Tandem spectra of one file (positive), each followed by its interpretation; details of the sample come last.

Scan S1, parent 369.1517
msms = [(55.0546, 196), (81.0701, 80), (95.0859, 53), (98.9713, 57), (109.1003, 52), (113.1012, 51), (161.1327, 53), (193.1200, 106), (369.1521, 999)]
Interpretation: Tentative composition C16H26NaO8+. Confidence 0.71. tR 6.8 min.
Peak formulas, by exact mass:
m/z 55.0546 C4H7+
m/z 81.0701 C6H9+
m/z 95.0859 C7H11+
m/z 161.1327 C12H17+
m/z 193.1200 C10H18NaO2+
m/z 369.1521 C16H26NaO8+ (precursor)

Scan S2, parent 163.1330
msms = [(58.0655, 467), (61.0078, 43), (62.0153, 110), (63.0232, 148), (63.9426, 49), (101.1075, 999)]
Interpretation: Tentative composition C8H19O3+. This ion alone may not settle the call. Some main peaks are unassigned, so the spectrum may be mixed. tR 7.2 min.

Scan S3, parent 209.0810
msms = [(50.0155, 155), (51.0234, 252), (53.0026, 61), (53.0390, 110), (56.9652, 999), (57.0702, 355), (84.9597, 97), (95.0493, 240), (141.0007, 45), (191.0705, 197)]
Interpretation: Tentative composition C11H13O4+. This ion alone may not settle the call. Confidence 0.73. tR 7.5 min.
Peak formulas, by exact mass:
m/z 50.0155 C4H2+•
m/z 51.0234 C4H3+
m/z 53.0026 C3HO+
m/z 53.0390 C4H5+
m/z 57.0702 C4H9+
m/z 95.0493 C6H7O+
m/z 191.0705 C11H11O3+ (loss of H2O)

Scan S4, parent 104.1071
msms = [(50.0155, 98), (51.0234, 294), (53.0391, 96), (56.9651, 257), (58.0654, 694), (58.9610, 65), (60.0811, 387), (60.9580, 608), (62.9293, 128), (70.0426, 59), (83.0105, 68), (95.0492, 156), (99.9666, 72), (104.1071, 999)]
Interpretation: The ion is C5H14NO+. May be an in-source fragment. tR 7.9 min.

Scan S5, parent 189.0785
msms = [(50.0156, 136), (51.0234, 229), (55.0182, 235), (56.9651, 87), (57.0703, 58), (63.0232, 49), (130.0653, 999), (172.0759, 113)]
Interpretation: Small ions: 130.0653 C9H8N+, 57.0703 C4H9+, 55.0182 C3H3O+, 51.0234 C4H3+. tR 8.0 min.

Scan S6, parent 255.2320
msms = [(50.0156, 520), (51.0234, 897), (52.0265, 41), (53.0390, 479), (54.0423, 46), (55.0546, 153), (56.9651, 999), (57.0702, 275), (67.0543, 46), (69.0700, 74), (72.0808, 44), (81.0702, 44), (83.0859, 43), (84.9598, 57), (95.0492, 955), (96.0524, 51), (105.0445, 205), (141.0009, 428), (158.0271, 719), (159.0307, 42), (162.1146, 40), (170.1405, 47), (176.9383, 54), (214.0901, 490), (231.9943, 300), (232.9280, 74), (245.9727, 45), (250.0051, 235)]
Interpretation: The ion is C16H31O2+. A better scan would help confirm this. Some main peaks are unassigned, so the spectrum may be mixed. tR 8.6 min.

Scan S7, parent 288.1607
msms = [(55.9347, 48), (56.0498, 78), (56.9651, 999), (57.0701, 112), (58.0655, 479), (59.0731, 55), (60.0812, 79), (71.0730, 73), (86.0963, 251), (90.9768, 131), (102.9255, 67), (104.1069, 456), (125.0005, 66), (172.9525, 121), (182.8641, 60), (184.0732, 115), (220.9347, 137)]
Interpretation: Small ions: 104.1069 C5H14NO+, 86.0963 C5H12N+, 60.0812 C3H10N+, 58.0655 C3H8N+, 57.0701 C4H9+, 56.0498 C3H6N+. tR 8.9 min.

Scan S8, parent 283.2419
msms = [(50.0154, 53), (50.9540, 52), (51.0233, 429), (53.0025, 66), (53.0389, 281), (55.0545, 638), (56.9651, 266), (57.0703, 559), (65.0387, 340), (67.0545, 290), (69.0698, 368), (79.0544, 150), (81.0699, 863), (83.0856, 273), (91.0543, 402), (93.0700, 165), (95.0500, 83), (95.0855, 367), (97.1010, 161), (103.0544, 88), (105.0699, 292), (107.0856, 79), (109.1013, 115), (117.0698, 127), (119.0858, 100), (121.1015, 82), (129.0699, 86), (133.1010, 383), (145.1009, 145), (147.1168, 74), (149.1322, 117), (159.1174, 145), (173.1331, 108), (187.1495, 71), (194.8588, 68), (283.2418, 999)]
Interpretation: Tentative composition C21H31+. Confidence 0.66. tR 9.0 min.
Peak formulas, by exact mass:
m/z 51.0233 C4H3+
m/z 53.0389 C4H5+
m/z 55.0545 C4H7+
m/z 57.0703 C4H9+
m/z 65.0387 C5H5+
m/z 67.0545 C5H7+
m/z 69.0698 C5H9+
m/z 79.0544 C6H7+
m/z 81.0699 C6H9+
m/z 83.0856 C6H11+
m/z 91.0543 C7H7+
m/z 93.0700 C7H9+
m/z 95.0855 C7H11+
m/z 97.1010 C7H13+
m/z 103.0544 C8H7+
m/z 105.0699 C8H9+
m/z 107.0856 C8H11+
m/z 109.1013 C8H13+
m/z 117.0698 C9H9+
m/z 119.0858 C9H11+
m/z 121.1015 C9H13+
m/z 129.0699 C10H9+
m/z 133.1010 C10H13+
m/z 145.1009 C11H13+
m/z 147.1168 C11H15+
m/z 149.1322 C11H17+
m/z 159.1174 C12H15+
m/z 173.1331 C13H17+
m/z 283.2418 C21H31+ (precursor)

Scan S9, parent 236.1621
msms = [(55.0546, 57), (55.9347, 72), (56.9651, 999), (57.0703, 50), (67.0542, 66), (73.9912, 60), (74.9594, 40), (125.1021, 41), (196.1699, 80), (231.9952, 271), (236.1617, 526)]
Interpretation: Small ions: 67.0542 C5H7+, 55.0546 C4H7+. tR 9.1 min.

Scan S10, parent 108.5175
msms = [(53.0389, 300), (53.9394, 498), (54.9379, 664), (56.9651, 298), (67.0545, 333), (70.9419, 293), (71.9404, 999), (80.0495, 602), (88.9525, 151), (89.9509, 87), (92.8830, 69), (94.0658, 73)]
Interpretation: Reads as inorganic or metal-containing ion. Confidence 0.80. tR 9.3 min.

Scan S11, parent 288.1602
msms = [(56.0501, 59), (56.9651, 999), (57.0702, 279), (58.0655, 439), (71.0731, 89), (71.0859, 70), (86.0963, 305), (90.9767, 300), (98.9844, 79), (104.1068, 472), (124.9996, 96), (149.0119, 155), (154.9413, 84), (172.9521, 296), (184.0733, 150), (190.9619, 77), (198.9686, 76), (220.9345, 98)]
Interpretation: Small ions: 104.1068 C5H14NO+, 86.0963 C5H12N+, 71.0859 C5H11+, 58.0655 C3H8N+, 57.0702 C4H9+, 56.0501 C3H6N+. tR 9.3 min.

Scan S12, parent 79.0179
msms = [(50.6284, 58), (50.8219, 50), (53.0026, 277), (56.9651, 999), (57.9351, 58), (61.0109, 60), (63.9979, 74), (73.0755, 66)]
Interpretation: The ion is C5H3O+. May be an in-source fragment. Some main peaks are unassigned, so the spectrum may be mixed. tR 10.1 min.

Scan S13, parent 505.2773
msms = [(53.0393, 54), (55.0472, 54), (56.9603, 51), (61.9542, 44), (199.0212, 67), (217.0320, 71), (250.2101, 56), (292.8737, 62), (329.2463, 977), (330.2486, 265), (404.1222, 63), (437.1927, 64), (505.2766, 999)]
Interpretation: Likely formula C26H42O8 ([M+Na]+, ion C26H42NaO8+). A better scan would help confirm this. Confidence 0.89. tR 10.3 min.
Peak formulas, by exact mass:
m/z 53.0393 C4H5+
m/z 199.0212 C6H8NaO6+
m/z 217.0320 C6H10NaO7+
m/z 329.2463 C20H34NaO2+
m/z 505.2766 C26H42NaO8+ (precursor)

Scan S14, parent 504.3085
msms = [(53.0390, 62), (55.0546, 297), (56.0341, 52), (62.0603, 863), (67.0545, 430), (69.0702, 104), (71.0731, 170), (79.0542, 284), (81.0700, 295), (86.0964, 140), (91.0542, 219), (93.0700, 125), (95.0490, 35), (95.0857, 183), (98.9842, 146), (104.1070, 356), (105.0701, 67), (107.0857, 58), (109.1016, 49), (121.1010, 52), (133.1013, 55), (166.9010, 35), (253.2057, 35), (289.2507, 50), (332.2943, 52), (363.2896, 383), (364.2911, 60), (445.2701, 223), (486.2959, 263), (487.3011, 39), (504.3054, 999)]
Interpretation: Formula candidates: C27H42N3O6+ (score 0.10, explains 93%). Losses from the precursor: C2H8NO4P to 363.2896. Small ions: 133.1013 C10H13+, 121.1010 C9H13+, 109.1016 C8H13+, 107.0857 C8H11+, 105.0701 C8H9+, 104.1070 C5H14NO+, 95.0857 C7H11+, 93.0700 C7H9+, 91.0542 C7H7+, 86.0964 C5H12N+, 81.0700 C6H9+, 79.0542 C6H7+, 69.0702 C5H9+, 67.0545 C5H7+, 62.0603 C2H8NO+, 55.0546 C4H7+, 53.0390 C4H5+. tR 12.6 min.

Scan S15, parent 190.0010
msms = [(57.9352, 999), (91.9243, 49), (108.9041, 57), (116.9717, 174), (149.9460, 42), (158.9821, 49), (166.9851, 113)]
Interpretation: Reads as inorganic or metal-containing ion. Confidence 0.80. tR 12.7 min.

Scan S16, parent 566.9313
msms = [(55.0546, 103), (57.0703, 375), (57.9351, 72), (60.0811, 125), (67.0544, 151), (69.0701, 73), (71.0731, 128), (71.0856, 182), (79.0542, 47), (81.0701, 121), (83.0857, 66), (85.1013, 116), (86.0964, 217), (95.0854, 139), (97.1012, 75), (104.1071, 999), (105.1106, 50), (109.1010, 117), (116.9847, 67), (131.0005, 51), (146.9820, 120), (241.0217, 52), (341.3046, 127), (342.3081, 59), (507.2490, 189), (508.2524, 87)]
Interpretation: Small ions: 109.1010 C8H13+, 104.1071 C5H14NO+, 97.1012 C7H13+, 95.0854 C7H11+, 86.0964 C5H12N+, 85.1013 C6H13+, 83.0857 C6H11+, 81.0701 C6H9+, 71.0856 C5H11+, 69.0701 C5H9+, 67.0544 C5H7+, 60.0811 C3H10N+, 57.0703 C4H9+, 55.0546 C4H7+. tR 12.9 min.

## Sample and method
Species: Homo sapiens
Acquired on: Q Exactive
Sample: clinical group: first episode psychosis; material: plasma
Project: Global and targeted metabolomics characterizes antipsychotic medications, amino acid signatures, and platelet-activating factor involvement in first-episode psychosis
